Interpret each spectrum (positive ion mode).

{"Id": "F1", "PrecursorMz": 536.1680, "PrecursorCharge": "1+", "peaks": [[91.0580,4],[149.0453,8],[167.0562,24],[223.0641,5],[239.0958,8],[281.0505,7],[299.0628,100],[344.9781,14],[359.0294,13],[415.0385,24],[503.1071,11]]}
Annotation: Likely siloxane background ion. Retention 4.0 min. CE 25.

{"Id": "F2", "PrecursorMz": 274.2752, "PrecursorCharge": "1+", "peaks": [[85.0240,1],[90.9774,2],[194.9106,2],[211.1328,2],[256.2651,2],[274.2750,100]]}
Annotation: Ion formula C16H36NO2+; adduct and structure open. Retention 4.0 min. CE 25.

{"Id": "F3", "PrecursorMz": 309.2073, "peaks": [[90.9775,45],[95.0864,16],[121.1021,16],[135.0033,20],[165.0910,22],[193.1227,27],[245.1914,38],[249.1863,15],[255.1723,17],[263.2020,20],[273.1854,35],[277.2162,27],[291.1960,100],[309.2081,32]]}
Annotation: Ion formula probably C18H29O4+. This spectrum alone may not be enough to confirm it. Retention 4.0 min. CE 25.

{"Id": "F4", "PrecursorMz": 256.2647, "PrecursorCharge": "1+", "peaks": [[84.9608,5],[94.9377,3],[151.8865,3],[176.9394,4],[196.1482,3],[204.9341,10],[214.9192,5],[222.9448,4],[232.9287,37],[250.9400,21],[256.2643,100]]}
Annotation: Likely inorganic or metal-containing ion. The spectrum may be mixed. Retention 4.0 min. CE 25.

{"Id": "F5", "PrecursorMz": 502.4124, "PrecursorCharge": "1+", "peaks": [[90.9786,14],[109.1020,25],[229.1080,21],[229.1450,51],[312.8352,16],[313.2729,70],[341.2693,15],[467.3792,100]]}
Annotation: Ion formula C28H56NO6+; adduct and structure open. Retention 4.0 min. CE 25.

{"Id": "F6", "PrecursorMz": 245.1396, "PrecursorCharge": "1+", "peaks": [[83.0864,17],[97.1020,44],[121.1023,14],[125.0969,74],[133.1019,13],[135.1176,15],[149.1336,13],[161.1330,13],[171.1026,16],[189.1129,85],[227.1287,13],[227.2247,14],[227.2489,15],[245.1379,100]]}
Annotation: By mass alone: 135.1176 C10H15+, 125.0969 C8H13O+, 121.1023 C9H13+, 97.1020 C7H13+, 83.0864 C6H11+. The spectrum may be mixed. Retention 4.0 min. CE 25.

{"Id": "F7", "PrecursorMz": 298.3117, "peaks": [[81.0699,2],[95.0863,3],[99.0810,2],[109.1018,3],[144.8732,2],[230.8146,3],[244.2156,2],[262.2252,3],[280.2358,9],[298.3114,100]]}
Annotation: Ion formula probably C19H40NO+. This scan alone may not settle the call. The spectrum may be mixed. Retention 4.0 min. CE 25.

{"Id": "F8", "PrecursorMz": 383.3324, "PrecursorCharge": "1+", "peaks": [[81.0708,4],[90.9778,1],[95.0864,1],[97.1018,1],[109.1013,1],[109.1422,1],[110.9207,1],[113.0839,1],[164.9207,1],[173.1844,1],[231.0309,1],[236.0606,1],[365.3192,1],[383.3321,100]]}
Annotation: Ion formula probably C27H43O+. Retention 4.0 min. CE 25.

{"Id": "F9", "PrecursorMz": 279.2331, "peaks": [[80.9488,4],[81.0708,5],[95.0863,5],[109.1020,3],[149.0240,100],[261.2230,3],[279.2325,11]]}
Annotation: Ion formula C18H31O2+; adduct and structure open. Much of the strong signal is not assigned to this ion. The spectrum may be mixed. Retention 4.0 min. CE 25.

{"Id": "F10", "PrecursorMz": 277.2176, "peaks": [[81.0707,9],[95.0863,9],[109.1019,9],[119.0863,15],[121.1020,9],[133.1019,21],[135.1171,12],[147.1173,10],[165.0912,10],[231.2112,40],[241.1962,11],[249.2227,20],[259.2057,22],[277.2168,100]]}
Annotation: Losses from the precursor: CO to 249.2227, 2 H2O to 241.1962. By mass alone: 133.1019 C10H13+, 121.1020 C9H13+, 119.0863 C9H11+, 109.1019 C8H13+, 95.0863 C7H11+, 81.0707 C6H9+. Retention 4.0 min. CE 25.

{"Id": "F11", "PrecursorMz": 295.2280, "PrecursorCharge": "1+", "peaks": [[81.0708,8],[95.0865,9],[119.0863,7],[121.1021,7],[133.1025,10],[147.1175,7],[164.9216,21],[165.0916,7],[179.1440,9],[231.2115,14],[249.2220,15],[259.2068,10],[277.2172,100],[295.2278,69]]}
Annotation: Ion formula C18H31O3+; adduct and structure open. Retention 4.0 min. CE 25.

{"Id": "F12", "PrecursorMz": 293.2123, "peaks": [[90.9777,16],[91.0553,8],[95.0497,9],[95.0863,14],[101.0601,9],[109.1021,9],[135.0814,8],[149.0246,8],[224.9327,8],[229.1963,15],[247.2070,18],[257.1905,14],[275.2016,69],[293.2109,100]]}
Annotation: Losses from the precursor: H2O to 275.2016, CH2O2 to 247.2070, CH2O2 + H2O to 229.1963. By mass alone: 135.0814 C9H11O+, 109.1021 C8H13+, 95.0863 C7H11+, 95.0497 C6H7O+, 91.0553 C7H7+. Retention 4.0 min. CE 25.

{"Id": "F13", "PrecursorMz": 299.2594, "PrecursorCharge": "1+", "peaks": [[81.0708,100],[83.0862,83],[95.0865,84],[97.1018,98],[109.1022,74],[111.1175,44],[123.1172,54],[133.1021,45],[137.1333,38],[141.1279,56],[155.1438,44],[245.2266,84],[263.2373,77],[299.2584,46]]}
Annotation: Ion C18H35O3+, likely [M+H]+ of C18H34O3; structure open. Retention 4.0 min. CE 25.
Ranked candidates for C18H34O3 [M+H]+: FA 18:1+1O, CCCCCCCCC1OC1CCCCCCCC(=O)O (11%); 10-Oxooctadecanoic acid, CCCCCCCCC(=O)CCCCCCCCC(=O)O (5%); 12-Oxooctadecanoic acid, CCCCCCC(=O)CCCCCCCCCCC(=O)O (4%); other (80%)
Peak formulas, by exact mass: 81.0708: C6H9+; 83.0862: C6H11+; 95.0865: C7H11+; 97.1018: C7H13+; 109.1022: C8H13+ (C10H22O3 lost); 111.1175: C8H15+ (C10H20O3 lost); 123.1172: C9H15+ (C9H20O3 lost); 133.1021: C10H13+ (C8H22O3 lost); 137.1333: C10H17+ (C8H18O3 lost); 141.1279: C9H17O+ (C9H18O2 lost); 155.1438: C10H19O+ (C8H16O2 lost); 299.2584: C18H35O3+ (precursor)

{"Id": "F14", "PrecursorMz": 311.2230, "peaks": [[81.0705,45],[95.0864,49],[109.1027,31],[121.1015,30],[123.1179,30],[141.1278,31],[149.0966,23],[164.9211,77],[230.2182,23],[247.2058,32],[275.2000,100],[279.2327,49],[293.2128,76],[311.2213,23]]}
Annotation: Ion formula C18H31O4+; adduct and structure open. Retention 4.0 min. CE 25.
Peak formulas, by exact mass: 81.0705: C6H9+; 95.0864: C7H11+; 109.1027: C8H13+; 121.1015: C9H13+ (C9H18O4 lost); 123.1179: C9H15+ (C9H16O4 lost); 141.1278: C9H17O+ (C9H14O3 lost); 149.0966: C10H13O+ (C8H18O3 lost); 293.2128: C18H29O3+ (H2O lost); 311.2213: C18H31O4+ (precursor)

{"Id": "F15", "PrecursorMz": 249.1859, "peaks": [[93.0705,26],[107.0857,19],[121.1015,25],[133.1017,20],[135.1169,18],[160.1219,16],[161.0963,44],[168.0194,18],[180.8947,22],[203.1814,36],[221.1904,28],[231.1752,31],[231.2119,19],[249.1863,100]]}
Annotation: Ion formula C16H25O2+; adduct and structure open. Retention 4.0 min. CE 25.

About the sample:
Organism: Mus musculus
MS platform: Thermo Q Exactive Plus Orbitrap
Sample: genotype: wild type; material: liver; time: 16 weeks; method: positive mode, reversed phase C18; treatment: normal diet; chromatography: Reversed phase; ACQUITY UPLC CSH C18 (100 x 2.1mm,1.7um)
Project: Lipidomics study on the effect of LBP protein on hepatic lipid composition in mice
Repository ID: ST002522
